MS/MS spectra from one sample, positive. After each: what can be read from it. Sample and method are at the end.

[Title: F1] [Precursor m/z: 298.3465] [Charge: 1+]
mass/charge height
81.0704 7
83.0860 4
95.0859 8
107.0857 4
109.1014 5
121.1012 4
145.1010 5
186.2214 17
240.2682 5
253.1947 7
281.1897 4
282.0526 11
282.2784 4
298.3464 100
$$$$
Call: Composition C20H44N+; not identified further. Observed at 5.1 min.

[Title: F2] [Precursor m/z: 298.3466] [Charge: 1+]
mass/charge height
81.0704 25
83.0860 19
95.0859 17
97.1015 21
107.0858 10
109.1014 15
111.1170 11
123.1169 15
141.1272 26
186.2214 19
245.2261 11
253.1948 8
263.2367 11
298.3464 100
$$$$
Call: Composition C20H44N+; not identified further. A better scan would help confirm this. Observed at 5.3 min.

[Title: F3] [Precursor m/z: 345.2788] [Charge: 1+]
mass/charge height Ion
76.0399 100
81.0704 25 C6H9+
83.0860 14 C6H11+
93.0703 13 C7H9+
95.0859 28 C7H11+
97.1016 16 C7H13+
107.0858 16 C8H11+
109.1014 22 C8H13+
121.1013 25
125.0961 18 C8H13O+
135.1168 19
149.1324 13 C11H17+ loss of C12H20O2
326.2686 20
327.2697 14 C23H35O+ loss of H2O
$$$$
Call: Best ion formula, uncertain: C23H37O2+. The call may need more than this one scan. Estimated probability 0.60. Observed at 5.3 min.

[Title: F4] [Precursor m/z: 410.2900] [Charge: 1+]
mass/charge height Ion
81.0704 18 C6H9+
84.0449 42 C4H6NO+
93.0703 12 C7H9+
95.0859 21 C7H11+
102.0553 29 C4H8NO2+
107.0858 11 C8H11+
109.1014 15 C8H13+
119.0858 8 C9H11+
121.1013 12
130.0499 92 C5H8NO3+
133.1012 9
148.0603 100 C5H10NO4+
149.1324 8 C11H17+
158.0924 8
$$$$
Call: C23H40NO5+; most likely C23H39NO5 as [M+H]+. No structure assigned. Class: Carboxylic acids and derivatives. Estimated probability 0.95. Observed at 4.9 min.

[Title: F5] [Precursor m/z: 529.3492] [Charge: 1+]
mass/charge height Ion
81.0704 3 C6H9+
93.0712 3
95.0860 3 C7H11+
96.0447 2
99.0444 3 C5H7O2+
107.0857 3 C8H11+
109.1014 2 C8H13+
126.0550 4
144.0673 9
148.0603 3
294.2058 3
511.3392 8 C30H48NaO5+ loss of H2O
512.3438 3
529.3495 100 precursor
$$$$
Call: Best ion formula, uncertain: C30H50NaO6+. Another ion of the same compound would help confirm this. Estimated probability 0.89. Observed at 4.9 min.

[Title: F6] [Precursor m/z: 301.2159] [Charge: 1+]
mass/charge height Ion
81.0704 23 C6H9+
95.0859 28 C7H11+
107.0857 24 C8H11+ loss of C12H18O2
109.1014 30 C8H13+ loss of C12H16O2
121.1012 23
133.1011 23
135.1167 23
147.1166 22
187.1115 24 C13H15O+ loss of C7H14O
225.0543 100
255.2104 22 C19H27+ loss of CH2O2
259.1114 24
286.0804 28
301.2156 88 precursor
$$$$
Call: Best ion formula, uncertain: C20H29O2+. Estimated probability 0.77. Observed at 5.1 min.

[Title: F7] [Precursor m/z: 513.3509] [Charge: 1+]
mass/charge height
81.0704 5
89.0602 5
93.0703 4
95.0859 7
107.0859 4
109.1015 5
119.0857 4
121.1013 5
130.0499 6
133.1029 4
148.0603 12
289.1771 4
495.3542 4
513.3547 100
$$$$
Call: Small ions: 130.0499 C5H8NO3+, 119.0857 C9H11+, 109.1015 C8H13+, 107.0859 C8H11+, 95.0859 C7H11+, 93.0703 C7H9+, 89.0602 C4H9O2+, 81.0704 C6H9+. Often a marker: 89.0602 (polyethylene glycol unit); isomers are possible. Formula: undetermined. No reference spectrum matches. Observed at 5.5 min.

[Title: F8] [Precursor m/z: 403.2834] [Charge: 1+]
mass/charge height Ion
81.0704 3 C6H9+
93.0703 2 C7H9+
95.0859 4 C7H11+
107.0858 3 C8H11+
109.1013 3 C8H13+
115.0868 5
119.0856 3 C9H11+
121.1013 3
133.1013 2
135.1166 2
145.1009 2
385.2713 14
386.2742 4
403.2826 100 precursor
$$$$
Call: C25H39O4+; most likely C25H38O4 as [M+H]+. No structure assigned. A better scan would help confirm this. Estimated probability 0.70. Observed at 4.9 min.

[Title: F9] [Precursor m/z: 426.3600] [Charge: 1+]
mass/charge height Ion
81.0704 14 C6H9+
83.0861 9 C6H11+
85.0289 100 C4H5O2+
93.0703 8 C7H9+
95.0859 16 C7H11+
107.0858 10 C8H11+
109.1015 14 C8H13+
119.0857 8 C9H11+
121.1013 11
130.0499 10 C5H8NO3+
135.1168 9
148.0603 12 C5H10NO4+
366.1965 7
426.3574 45 precursor
$$$$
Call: Best ion formula, uncertain: C25H48NO4+. Class: Fatty Acyls. A better scan would help confirm this. Estimated probability 0.89. Observed at 5.5 min.

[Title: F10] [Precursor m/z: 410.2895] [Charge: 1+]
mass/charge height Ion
81.0704 10 C6H9+
84.0449 46 C4H6NO+
93.0703 3
95.0859 10 C7H11+
102.0553 33 C4H8NO2+
109.1014 5 C8H13+
121.1013 3
123.1169 3
130.0499 91 C5H8NO3+
131.0534 6
148.0603 100 C5H10NO4+
149.0639 6
245.2261 3
263.2366 4 C18H31O+ loss of C5H9NO4
$$$$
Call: C23H40NO5+; most likely C23H39NO5 as [M+H]+. No structure assigned. Class: Carboxylic acids and derivatives. Estimated probability 0.98. Observed at 5.3 min.

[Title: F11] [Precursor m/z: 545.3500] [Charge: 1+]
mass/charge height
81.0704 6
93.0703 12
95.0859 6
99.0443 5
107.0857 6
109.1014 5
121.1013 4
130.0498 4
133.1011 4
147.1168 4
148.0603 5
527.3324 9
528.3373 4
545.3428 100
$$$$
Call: Small ions: 130.0498 C5H8NO3+, 109.1014 C8H13+, 107.0857 C8H11+, 95.0859 C7H11+, 93.0703 C7H9+, 81.0704 C6H9+. Formula: undetermined. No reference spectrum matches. Observed at 4.9 min.

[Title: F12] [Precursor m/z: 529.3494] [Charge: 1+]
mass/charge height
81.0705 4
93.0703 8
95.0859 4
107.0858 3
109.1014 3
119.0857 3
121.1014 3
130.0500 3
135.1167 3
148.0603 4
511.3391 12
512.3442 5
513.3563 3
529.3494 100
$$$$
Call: Precursor loses H2O to 511.3391. Small ions: 130.0500 C5H8NO3+, 119.0857 C9H11+, 109.1014 C8H13+, 107.0858 C8H11+, 95.0859 C7H11+, 93.0703 C7H9+, 81.0705 C6H9+. Formula candidates: C27H49N2O8+ (100% of fragment height). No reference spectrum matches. Observed at 5.1 min.

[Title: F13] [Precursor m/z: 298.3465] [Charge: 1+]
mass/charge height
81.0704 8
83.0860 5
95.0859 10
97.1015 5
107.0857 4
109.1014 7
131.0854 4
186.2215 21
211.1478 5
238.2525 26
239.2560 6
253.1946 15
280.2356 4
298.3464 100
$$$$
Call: Composition C20H44N+; not identified further. Observed at 4.9 min.

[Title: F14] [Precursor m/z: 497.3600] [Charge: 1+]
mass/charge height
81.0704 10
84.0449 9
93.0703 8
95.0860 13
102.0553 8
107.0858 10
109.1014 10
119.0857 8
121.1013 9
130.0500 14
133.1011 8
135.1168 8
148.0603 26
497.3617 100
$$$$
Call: Small ions: 130.0500 C5H8NO3+, 119.0857 C9H11+, 109.1014 C8H13+, 107.0858 C8H11+, 102.0553 C4H8NO2+, 95.0860 C7H11+, 93.0703 C7H9+, 84.0449 C4H6NO+, 81.0704 C6H9+. Often a marker: 84.0449 (glutamate or glutamine fragment); isomers are possible. Formula: undetermined. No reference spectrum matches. Observed at 5.4 min.

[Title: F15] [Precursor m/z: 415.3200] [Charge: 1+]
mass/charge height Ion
81.0704 78 C6H9+
93.0703 55 C7H9+
95.0860 83 C7H11+
105.0702 45 C8H9+
107.0858 73 C8H11+
109.1015 63 C8H13+
119.0857 63 C9H11+
121.1013 69
133.1012 48
135.1169 56
147.1168 49
149.1325 75 C11H17+
161.1324 43 C12H17+
164.0164 100
$$$$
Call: Composition C27H43O3+; not identified further. Estimated probability 1.00. Observed at 5.3 min.

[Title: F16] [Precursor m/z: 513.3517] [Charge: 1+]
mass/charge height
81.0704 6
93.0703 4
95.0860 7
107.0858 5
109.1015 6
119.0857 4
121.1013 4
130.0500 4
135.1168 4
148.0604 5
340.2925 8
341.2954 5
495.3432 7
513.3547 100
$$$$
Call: Precursor loses H2O to 495.3432. Small ions: 130.0500 C5H8NO3+, 119.0857 C9H11+, 109.1015 C8H13+, 107.0858 C8H11+, 95.0860 C7H11+, 93.0703 C7H9+, 81.0704 C6H9+. Formula: undetermined. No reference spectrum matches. Observed at 5.4 min.

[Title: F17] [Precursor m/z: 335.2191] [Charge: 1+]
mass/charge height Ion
81.0705 9 C6H9+
93.0703 5 C7H9+
95.0859 11 C7H11+
107.0859 6 C8H11+
109.1015 8 C8H13+
121.1013 7
126.0220 22
133.1012 5
135.1167 6
147.1168 4
149.1325 5 C11H17+ loss of C7H15NaO4
291.2319 6 C17H32NaO2+ loss of CO2
301.2168 6
335.2191 100 precursor
$$$$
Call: C18H32NaO4+; most likely C18H32O4 as [M+Na]+. No structure assigned. Estimated probability 0.83. Observed at 5.0 min.

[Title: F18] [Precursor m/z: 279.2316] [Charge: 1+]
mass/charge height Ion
81.0704 95 C6H9+ loss of C12H22O2
83.0860 17 C6H11+ loss of C12H20O2
93.0703 15 C7H9+ loss of C11H22O2
95.0859 100 C7H11+ loss of C11H20O2
107.0858 15 C8H11+ loss of C10H20O2
109.1014 48 C8H13+ loss of C10H18O2
121.1013 17
123.1169 31 C9H15+ loss of C9H16O2
137.1324 19 C10H17+ loss of C8H14O2
149.0232 48
245.2261 15
263.2365 15
264.0964 25
279.2316 29 precursor
$$$$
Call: Likely the lipid FA 18:3 (C18H30O2, [M+H]+). Estimated probability 0.81. Observed at 5.1 min.

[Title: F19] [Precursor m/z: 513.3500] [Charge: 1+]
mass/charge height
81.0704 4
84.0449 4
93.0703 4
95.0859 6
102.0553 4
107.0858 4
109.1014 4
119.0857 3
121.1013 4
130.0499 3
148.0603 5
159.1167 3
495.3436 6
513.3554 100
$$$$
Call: Small ions: 130.0499 C5H8NO3+, 119.0857 C9H11+, 109.1014 C8H13+, 107.0858 C8H11+, 102.0553 C4H8NO2+, 95.0859 C7H11+, 93.0703 C7H9+, 84.0449 C4H6NO+, 81.0704 C6H9+. Often a marker: 84.0449 (glutamate or glutamine fragment); isomers are possible. Formula: undetermined. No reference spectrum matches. Observed at 5.3 min.

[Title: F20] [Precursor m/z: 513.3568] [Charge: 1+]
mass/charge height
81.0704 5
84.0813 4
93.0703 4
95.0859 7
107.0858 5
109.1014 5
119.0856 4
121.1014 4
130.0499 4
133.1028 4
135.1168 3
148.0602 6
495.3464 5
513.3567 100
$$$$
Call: Precursor loses H2O to 495.3464. Small ions: 130.0499 C5H8NO3+, 119.0856 C9H11+, 109.1014 C8H13+, 107.0858 C8H11+, 95.0859 C7H11+, 93.0703 C7H9+, 84.0813 C5H10N+, 81.0704 C6H9+. Often a marker: 84.0813 (lysine or pipecolate immonium); isomers are possible. Formula: undetermined. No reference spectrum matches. Observed at 5.0 min.

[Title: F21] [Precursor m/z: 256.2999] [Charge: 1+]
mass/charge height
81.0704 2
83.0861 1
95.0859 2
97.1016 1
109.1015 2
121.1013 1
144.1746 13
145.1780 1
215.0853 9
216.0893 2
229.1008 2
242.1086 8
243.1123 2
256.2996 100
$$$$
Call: Composition C17H38N+; not identified further. A better scan would help confirm this. Observed at 5.3 min.

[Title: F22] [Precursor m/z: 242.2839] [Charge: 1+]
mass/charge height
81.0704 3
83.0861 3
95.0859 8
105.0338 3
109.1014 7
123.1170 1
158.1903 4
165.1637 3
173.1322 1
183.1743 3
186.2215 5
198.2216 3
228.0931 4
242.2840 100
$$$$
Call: Composition C16H36N+; not identified further. Observed at 5.2 min.

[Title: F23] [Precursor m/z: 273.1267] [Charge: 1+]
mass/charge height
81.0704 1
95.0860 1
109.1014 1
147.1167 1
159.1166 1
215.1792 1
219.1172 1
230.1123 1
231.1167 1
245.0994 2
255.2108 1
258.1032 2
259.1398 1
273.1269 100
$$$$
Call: Best ion formula, uncertain: C20H17O+. A better scan would help confirm this. Observed at 5.5 min.

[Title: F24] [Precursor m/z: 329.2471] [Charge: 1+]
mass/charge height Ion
81.0714 44
93.0714 34
95.0870 53
107.0858 39 C8H11+
109.1014 43 C8H13+
119.0857 38 C9H11+
121.1013 44
133.1012 33
135.1168 40
145.1011 31
159.1167 31
173.1323 29 C13H17+ loss of C9H16O2
312.0964 100
329.2470 82 precursor
$$$$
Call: Composition C22H33O2+; not identified further. Estimated probability 1.00. Observed at 5.3 min.

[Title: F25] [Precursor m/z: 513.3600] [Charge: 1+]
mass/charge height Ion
81.0705 5 C6H9+
93.0703 5 C7H9+
95.0860 7 C7H11+
102.0554 3
107.0859 5 C8H11+
109.1015 5 C8H13+
119.0857 5 C9H11+
121.1013 5
130.0500 4
133.1012 4
135.1169 4
148.0604 6
495.3460 7 C32H47O4+ loss of H2O
513.3569 100 precursor
$$$$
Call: Best ion formula, uncertain: C32H49O5+. Estimated probability 0.70. Observed at 5.1 min.

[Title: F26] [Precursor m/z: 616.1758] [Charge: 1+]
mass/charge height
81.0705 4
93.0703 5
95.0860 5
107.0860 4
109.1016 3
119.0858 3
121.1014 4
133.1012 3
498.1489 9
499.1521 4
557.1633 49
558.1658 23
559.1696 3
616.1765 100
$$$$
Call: Small ions: 119.0858 C9H11+, 109.1016 C8H13+, 107.0860 C8H11+, 95.0860 C7H11+, 93.0703 C7H9+, 81.0705 C6H9+. Formula: undetermined. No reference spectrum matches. Observed at 5.1 min.

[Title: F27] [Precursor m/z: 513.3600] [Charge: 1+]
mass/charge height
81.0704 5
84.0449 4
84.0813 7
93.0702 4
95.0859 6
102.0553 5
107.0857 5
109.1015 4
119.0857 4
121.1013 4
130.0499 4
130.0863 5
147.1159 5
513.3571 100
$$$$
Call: Small ions: 130.0499 C5H8NO3+, 119.0857 C9H11+, 109.1015 C8H13+, 107.0857 C8H11+, 102.0553 C4H8NO2+, 95.0859 C7H11+, 93.0702 C7H9+, 84.0813 C5H10N+, 84.0449 C4H6NO+, 81.0704 C6H9+. Often a marker: 84.0813 (lysine or pipecolate immonium), 84.0449 (glutamate or glutamine fragment); isomers are possible. Formula: undetermined. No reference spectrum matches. Observed at 4.9 min.

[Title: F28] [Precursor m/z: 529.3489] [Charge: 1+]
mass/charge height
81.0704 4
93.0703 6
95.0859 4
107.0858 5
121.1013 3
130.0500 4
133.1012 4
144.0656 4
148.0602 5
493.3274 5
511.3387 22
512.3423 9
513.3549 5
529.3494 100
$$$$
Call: Precursor loses H2O to 511.3387, 2 H2O to 493.3274. Small ions: 144.0656 C6H10NO3+, 130.0500 C5H8NO3+, 107.0858 C8H11+, 95.0859 C7H11+, 93.0703 C7H9+, 81.0704 C6H9+. Formula: undetermined. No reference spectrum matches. Observed at 5.0 min.

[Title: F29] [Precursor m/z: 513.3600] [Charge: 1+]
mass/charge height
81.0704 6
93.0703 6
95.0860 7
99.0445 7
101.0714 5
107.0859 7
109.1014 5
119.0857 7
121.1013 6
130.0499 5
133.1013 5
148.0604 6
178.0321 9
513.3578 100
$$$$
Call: Small ions: 130.0499 C5H8NO3+, 119.0857 C9H11+, 109.1014 C8H13+, 107.0859 C8H11+, 101.0714 C4H9N2O+, 95.0860 C7H11+, 93.0703 C7H9+, 81.0704 C6H9+. Formula: undetermined. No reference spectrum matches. Observed at 4.9 min.

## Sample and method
Organism listed for the study: Homo sapiens
MS platform: Q Exactive
Preparation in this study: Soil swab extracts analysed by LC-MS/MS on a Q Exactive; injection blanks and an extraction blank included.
This injection: material: soil beneath corpse left hip; time: 10 days since placement; setting: pine forest; health: post rupture; treatment: corpse decomposition
Project: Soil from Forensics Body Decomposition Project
